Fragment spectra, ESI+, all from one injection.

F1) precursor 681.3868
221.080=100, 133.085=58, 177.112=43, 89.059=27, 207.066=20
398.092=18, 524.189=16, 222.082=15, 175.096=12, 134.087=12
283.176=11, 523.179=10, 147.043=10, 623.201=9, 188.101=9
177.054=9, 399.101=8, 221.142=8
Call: Tentative composition C36H57O12+. Another ion of the same compound would help confirm this. RT 151 s.
Peak formulas, by exact mass: 89.059: C4H9O2+ | 133.085: C6H13O3+ | 147.043: C9H7O2+ | 175.096: C8H15O4+ | 177.054: C10H9O3+ | 177.112: C8H17O4+ | 207.066: C11H11O4+ | 221.080: C12H13O4+ | 283.176: C12H27O7+

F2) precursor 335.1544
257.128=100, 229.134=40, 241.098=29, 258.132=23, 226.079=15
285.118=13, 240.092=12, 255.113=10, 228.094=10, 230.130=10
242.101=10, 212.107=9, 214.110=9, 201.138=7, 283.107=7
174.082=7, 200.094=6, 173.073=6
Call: Likely calcium adduct ion: CaC15H25N3O3+. RT 132 s.

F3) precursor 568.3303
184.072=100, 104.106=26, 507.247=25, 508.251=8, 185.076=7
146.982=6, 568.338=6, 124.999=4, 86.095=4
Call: A weak lead: PC 18:1;O2, C26H50NO10P, [M+H]+. This scan alone may not settle the call. RT 316 s.
Peak formulas, by exact mass: 104.106: C5H14NO+ | 184.072: C5H15NO4P+

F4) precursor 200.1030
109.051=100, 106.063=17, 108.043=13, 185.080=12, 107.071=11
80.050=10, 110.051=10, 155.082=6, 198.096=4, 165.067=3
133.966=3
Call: Tentative composition C8H14N3O3+. This scan alone may not settle the call. RT 219 s.
Peak formulas, by exact mass: 80.050: C5H6N+ | 107.071: C4H11O3+ | 108.043: C6H6NO+ | 155.082: C7H11N2O2+

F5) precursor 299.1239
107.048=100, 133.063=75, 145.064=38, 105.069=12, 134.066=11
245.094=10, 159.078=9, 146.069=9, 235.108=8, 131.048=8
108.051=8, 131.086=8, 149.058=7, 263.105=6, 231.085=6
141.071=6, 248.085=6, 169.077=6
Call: Likely Enterolactone, O=C1OCC(Cc2cccc(O)c2)C1Cc1cccc(O)c1 or a close isomer (C18H18O4, [M+H]+). Class: Furanoid lignans. RT 178 s.
Candidates for C18H18O4 [M+H]+, with the chance of each: Enterolactone, O=C1OCC(Cc2cccc(O)c2)C1Cc1cccc(O)c1, p=0.42 | something else, p=0.58
Peak formulas, by exact mass: 105.069: C8H9+ | 107.048: C7H7O+ | 131.048: C9H7O+ | 131.086: C10H11+ | 133.063: C9H9O+ | 141.071: C11H9+ | 145.064: C10H9O+ | 149.058: C9H9O2+ | 245.094: C18H13O+ | 263.105: C18H15O2+

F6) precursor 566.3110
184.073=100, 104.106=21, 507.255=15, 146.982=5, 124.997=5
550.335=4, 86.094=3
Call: Tentative composition C26H49NO10P+. RT 318 s.
Peak formulas, by exact mass: 104.106: C5H14NO+ | 146.982: C4H4O4P+ | 184.073: C5H15NO4P+

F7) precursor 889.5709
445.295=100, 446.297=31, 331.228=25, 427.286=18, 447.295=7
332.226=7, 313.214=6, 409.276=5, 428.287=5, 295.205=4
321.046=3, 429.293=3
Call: Tentative composition C54H81O10+. RT 274 s.
Peak formulas, by exact mass: 295.205: C21H27O+ | 313.214: C21H29O2+ | 331.228: C21H31O3+ | 445.295: C27H41O5+ | 447.295: C23H43O8+

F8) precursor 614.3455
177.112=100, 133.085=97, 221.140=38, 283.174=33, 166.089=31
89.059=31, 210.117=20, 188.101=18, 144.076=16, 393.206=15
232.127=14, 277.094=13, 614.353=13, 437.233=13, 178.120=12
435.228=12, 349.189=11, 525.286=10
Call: Tentative composition C33H53KNO7+. Another ion of the same compound would help confirm this. RT 164 s.
Peak formulas, by exact mass: 283.174: C12H27O7+ | 393.206: C20H34KO5+ | 435.228: C26H36KO3+

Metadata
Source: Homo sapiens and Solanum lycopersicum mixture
Instrument: maXis
Run details: serum percent: 20; extract: 70/30 methanol/water, SPE Oasis HLB; material: mixture of human serum (NIST SRM 1950), human fecal extracts and tomato seedling extract
Project: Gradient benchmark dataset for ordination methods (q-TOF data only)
